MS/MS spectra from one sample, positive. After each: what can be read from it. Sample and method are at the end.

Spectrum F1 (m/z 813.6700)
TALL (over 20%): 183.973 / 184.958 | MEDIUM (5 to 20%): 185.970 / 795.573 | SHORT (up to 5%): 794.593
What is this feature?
Ion formula probably C47H92N2O6P+. The selected precursor is its M+2 isotope peak. RT 22.0 min.

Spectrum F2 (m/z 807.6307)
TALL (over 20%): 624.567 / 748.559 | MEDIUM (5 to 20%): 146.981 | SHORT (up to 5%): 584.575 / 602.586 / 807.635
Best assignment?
Fragment formulas: 748.559 C42H80NNaO6P+, 146.981 C2H5NaO4P+. Tentatively the lipid SM 40:2;O2 (C45H89N2O6P, [M+Na]+). Estimated probability 0.51. RT 22.1 min.

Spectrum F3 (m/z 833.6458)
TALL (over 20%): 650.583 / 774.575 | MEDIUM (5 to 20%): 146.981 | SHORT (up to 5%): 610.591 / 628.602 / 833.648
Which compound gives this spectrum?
Fragment formulas: 774.575 C44H82NNaO6P+, 146.981 C2H5NaO4P+. Likely formula C47H91N2O6P ([M+Na]+, ion C47H91N2NaO6P+). Estimated probability 0.82. RT 22.1 min.

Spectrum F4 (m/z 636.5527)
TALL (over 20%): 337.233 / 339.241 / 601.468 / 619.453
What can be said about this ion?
Ion formula probably C39H74NO5+. A better scan would help confirm this. Some main peaks are unassigned, so the spectrum may be mixed. RT 22.2 min.

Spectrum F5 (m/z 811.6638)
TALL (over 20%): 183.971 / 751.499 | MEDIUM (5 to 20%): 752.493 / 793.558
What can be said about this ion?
Ion formula probably C47H92N2O6P+. Another ion of the same compound would help confirm this. Some main peaks are unassigned, so the spectrum may be mixed. RT 22.2 min.

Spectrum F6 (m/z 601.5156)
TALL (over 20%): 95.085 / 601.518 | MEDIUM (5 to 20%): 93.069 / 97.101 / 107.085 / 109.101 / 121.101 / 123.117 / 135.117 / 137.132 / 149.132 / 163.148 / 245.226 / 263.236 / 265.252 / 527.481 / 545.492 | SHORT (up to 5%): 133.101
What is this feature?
Main product ions: 545.492 C36H65O3+, 527.481 C36H63O2+, 263.236 C18H31O+, 121.101 C9H13+, 109.101 C8H13+, 95.085 C7H11+. Ion formula probably C39H69O4+. Estimated probability 0.85. RT 22.2 min.

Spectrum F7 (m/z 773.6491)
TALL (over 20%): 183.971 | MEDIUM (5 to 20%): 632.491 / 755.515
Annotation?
Ion formula probably C44H90N2O6P+. A better scan would help confirm this. Some main peaks are unassigned, so the spectrum may be mixed. RT 22.2 min.

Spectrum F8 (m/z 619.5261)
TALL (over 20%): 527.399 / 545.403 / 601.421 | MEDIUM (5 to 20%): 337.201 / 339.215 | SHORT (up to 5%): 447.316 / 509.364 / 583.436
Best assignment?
Ion formula C39H71O5+; adduct and structure open. A better scan would help confirm this. Some main peaks are unassigned, so the spectrum may be mixed. RT 22.3 min.

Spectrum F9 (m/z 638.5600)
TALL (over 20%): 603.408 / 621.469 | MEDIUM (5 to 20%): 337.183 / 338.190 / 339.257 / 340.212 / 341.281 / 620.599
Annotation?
Ion formula probably C39H74NO5+. The selected precursor is its M+2 isotope peak. RT 22.3 min.

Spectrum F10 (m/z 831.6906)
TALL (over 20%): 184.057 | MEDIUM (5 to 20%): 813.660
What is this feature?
Ion formula probably C47H96N2O7P+. A better scan would help confirm this. RT 22.3 min.

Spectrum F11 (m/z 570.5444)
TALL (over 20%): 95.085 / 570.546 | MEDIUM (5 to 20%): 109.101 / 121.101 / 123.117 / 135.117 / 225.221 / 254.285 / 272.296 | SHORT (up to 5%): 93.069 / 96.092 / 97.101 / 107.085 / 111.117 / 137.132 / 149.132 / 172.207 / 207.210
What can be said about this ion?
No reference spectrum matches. Formula: undetermined. Fragments with one fitting formula: 135.117 C10H15+, 123.117 C9H15+, 121.101 C9H13+, 109.101 C8H13+, 95.085 C7H11+. RT 22.4 min.

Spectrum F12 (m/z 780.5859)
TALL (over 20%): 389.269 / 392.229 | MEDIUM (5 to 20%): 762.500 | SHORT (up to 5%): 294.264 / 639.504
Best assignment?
Tentatively the lipid PE 40:3 (C45H84NO8P, [M+H-H2O]+). Estimated probability 0.60. RT 22.5 min.

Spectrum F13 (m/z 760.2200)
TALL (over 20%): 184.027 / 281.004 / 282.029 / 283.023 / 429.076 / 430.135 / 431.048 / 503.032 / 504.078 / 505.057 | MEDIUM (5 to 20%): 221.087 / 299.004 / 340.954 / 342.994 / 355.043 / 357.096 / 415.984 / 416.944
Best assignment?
Reads as siloxane background ion. A better scan would help confirm this. Estimated probability 0.93. RT 22.6 min.

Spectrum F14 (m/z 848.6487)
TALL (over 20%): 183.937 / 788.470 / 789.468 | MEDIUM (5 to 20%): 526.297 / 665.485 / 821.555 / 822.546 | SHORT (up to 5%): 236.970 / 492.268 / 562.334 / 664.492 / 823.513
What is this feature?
Ion formula probably C50H91NO7P+. A better scan would help confirm this. Some main peaks are unassigned, so the spectrum may be mixed. RT 22.6 min.

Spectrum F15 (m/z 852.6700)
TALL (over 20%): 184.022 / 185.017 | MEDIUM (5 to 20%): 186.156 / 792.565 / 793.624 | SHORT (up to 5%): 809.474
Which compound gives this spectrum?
Ion formula probably C50H93NO7P+. The selected precursor is its M+2 isotope peak. RT 22.7 min.

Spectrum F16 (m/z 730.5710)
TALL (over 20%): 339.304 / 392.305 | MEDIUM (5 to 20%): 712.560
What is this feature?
Ion formula C41H81NO7P+; adduct and structure open. A better scan would help confirm this. Estimated probability 0.95. RT 22.7 min.

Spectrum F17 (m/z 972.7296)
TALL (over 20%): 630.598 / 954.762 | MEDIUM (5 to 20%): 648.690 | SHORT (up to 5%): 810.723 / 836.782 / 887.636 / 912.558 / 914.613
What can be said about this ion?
Ion formula probably C54H102NO13+. A better scan would help confirm this. RT 22.9 min.

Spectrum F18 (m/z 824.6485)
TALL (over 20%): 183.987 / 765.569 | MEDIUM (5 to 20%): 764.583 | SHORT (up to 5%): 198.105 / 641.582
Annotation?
Ion formula probably C48H91NO7P+. A better scan would help confirm this. RT 22.9 min.

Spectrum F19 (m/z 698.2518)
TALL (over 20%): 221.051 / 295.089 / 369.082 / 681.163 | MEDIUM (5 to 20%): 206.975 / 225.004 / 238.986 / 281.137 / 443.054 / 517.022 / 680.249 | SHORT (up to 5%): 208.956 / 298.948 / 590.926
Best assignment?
Reads as siloxane background ion. A better scan would help confirm this. Estimated probability 0.93. RT 22.9 min.

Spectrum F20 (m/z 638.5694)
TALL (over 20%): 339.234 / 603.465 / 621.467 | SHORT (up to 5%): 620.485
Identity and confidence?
Ion formula probably C39H76NO5+. A better scan would help confirm this. RT 23.1 min.

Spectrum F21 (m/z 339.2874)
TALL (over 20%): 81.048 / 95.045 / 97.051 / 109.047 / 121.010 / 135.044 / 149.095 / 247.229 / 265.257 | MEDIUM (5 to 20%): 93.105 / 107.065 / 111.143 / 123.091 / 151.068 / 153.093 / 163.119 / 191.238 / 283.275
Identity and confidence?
Ion formula probably C21H39O3+. A better scan would help confirm this. Some main peaks are unassigned, so the spectrum may be mixed. RT 23.2 min.

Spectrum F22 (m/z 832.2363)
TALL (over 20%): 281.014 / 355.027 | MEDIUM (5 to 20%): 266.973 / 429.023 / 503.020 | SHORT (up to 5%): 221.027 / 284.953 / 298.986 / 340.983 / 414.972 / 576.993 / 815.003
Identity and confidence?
Reads as siloxane background ion. A better scan would help confirm this. Estimated probability 0.93. RT 23.3 min.

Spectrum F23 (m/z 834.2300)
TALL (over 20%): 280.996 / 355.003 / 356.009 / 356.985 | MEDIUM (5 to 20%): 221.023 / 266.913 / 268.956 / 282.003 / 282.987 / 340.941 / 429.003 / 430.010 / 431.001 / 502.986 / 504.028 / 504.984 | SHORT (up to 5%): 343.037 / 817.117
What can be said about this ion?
Reads as siloxane background ion. A better scan would help confirm this. Estimated probability 0.93. RT 23.3 min.

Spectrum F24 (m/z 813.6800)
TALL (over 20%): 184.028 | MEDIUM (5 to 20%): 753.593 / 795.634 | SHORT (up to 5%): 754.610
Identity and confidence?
Ion formula probably C47H94N2O6P+. Estimated probability 0.52. RT 23.3 min.

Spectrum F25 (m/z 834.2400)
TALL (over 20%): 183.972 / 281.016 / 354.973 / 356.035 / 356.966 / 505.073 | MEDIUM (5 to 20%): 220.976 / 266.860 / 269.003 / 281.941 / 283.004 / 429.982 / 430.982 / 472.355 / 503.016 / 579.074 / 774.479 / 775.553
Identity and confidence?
Reads as siloxane background ion. A better scan would help confirm this. Estimated probability 0.93. RT 23.4 min.

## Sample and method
Source: Homo sapiens
Instrument: LTQ Velos ETD
Study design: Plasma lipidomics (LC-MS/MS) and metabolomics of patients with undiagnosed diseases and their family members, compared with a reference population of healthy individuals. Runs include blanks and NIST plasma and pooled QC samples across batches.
Material: blood plasma
Method: LC-MS/MS lipidomics, positive mode
Clinical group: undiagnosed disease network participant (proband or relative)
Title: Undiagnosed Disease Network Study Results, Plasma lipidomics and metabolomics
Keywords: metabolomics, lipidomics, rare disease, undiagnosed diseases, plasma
